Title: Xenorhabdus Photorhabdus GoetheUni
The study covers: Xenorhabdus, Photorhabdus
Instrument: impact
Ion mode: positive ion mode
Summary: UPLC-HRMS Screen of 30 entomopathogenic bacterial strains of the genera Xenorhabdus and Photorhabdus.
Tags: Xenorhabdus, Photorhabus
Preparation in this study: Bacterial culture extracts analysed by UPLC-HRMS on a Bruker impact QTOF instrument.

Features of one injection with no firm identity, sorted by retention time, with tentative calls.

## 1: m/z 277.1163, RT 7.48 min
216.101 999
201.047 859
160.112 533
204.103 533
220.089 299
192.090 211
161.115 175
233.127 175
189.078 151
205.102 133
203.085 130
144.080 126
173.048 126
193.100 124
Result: Tentative composition C14H17N2O4+.

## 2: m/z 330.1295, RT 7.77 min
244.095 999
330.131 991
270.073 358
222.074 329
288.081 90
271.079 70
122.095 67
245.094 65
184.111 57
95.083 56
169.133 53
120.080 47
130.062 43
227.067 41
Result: Formula candidates: C16H21NNaO5+ 0.11. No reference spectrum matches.

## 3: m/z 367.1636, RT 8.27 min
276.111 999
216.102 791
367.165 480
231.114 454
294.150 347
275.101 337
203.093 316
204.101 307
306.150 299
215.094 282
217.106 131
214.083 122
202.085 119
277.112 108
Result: Tentative composition C21H23N2O4+.
Fragment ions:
- m/z 367.165 precursor
- m/z 275.101 C14H15N2O4+ loss of C7H8
- m/z 231.114 C18H15+
- m/z 216.102 C13H14NO2+
- m/z 214.083 C13H12NO2+
- m/z 204.101 C12H14NO2+
- m/z 202.085 C12H12NO2+
Ranked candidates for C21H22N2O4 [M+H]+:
- COc1ccc2c(c1)C1(CCN(C(=O)COc3ccccc3)C1)C(=O)N2C: 0.33
- other: 0.67

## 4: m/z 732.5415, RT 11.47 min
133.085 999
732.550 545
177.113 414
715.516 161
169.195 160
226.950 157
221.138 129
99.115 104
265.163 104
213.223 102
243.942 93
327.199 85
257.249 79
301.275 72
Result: Neutral losses: NH3 to 715.516. Small ions: 169.195 C12H25+, 99.115 C7H15+. Formula: undetermined. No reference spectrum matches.

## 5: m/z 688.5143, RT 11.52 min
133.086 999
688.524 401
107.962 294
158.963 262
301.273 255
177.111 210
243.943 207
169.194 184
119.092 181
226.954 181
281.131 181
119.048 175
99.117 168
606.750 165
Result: Tentative composition C34H74NO12+.

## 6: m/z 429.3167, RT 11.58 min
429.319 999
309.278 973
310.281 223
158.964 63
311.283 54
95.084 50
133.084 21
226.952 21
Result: Formula candidates: C24H45O6+ 0.21. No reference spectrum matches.

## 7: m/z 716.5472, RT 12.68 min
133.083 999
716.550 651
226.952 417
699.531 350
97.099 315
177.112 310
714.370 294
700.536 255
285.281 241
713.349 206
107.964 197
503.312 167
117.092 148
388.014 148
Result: Small ions: 117.092 C6H13O2+, 97.099 C7H13+. Formula: undetermined. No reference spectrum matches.

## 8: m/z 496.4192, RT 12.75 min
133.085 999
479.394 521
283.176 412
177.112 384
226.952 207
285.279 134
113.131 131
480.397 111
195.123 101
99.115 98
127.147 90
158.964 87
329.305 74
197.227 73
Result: Tentative composition C26H58NO7+. This scan alone may not settle the call.
Fragment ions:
- m/z 479.394 C26H55O7+ loss of NH3
- m/z 283.176 C12H27O7+
- m/z 195.123 C8H19O5+
- m/z 127.147 C9H19+
- m/z 113.131 C8H17+
- m/z 99.115 C7H15+
Ranked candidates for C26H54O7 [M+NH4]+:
- 3,6,9,12,15,18-Hexaoxadotriacontan-1-ol, CCCCCCCCCCCCCCOCCOCCOCCOCCOCCOCCO: 0.25
- other: 0.75

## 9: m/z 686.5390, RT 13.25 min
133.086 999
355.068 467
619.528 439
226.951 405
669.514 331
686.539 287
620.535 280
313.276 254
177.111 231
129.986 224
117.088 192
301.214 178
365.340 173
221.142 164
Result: Tentative composition C35H76NO11+.

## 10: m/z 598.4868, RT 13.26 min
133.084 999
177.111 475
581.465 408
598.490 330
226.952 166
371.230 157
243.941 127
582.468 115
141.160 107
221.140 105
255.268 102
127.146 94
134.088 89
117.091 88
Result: Tentatively CCCCCCCCCCCCCCCOCCOCCOCCOCCOCCOCCOCCOCCO or a related isomer (C31H64O9, [M+NH4]+). Likely class: Organooxygen compounds.
Fragment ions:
- m/z 598.490 precursor
- m/z 255.268 C17H35O+
- m/z 127.146 C9H19+
- m/z 117.091 C6H13O2+
Ranked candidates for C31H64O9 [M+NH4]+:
- CCCCCCCCCCCCCCCOCCOCCOCCOCCOCCOCCOCCOCCO: 0.41
- other: 0.59

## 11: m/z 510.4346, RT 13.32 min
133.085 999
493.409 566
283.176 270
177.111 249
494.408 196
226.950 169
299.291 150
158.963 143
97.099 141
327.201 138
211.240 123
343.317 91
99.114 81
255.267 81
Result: Tentative composition C27H60NO7+.
Fragment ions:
- m/z 493.409 C27H57O7+ loss of NH3
- m/z 255.267 C17H35O+
- m/z 211.240 C15H31+
- m/z 99.114 C7H15+
- m/z 97.099 C7H13+

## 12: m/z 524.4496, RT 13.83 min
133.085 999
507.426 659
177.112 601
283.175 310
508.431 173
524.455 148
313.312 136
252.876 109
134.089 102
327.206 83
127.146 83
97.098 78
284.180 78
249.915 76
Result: Tentatively CCCCCCCCCCCCCCCCOCCOCCOCCOCCOCCOCCO or a related isomer (C28H58O7, [M+NH4]+).
Fragment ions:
- m/z 507.426 C28H59O7+ loss of NH3
- m/z 127.146 C9H19+
- m/z 97.098 C7H13+
Ranked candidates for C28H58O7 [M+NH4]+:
- CCCCCCCCCCCCCCCCOCCOCCOCCOCCOCCOCCO: 0.41
- other: 0.59

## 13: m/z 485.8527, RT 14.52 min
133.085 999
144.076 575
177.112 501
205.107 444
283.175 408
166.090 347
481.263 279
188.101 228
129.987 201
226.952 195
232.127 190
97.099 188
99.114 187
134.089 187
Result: Small ions: 99.114 C7H15+, 97.099 C7H13+. Formula: undetermined. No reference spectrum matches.

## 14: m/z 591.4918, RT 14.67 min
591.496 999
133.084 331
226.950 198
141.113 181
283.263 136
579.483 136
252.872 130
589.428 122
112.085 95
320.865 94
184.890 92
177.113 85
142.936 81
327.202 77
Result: Formula: undetermined. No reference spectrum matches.
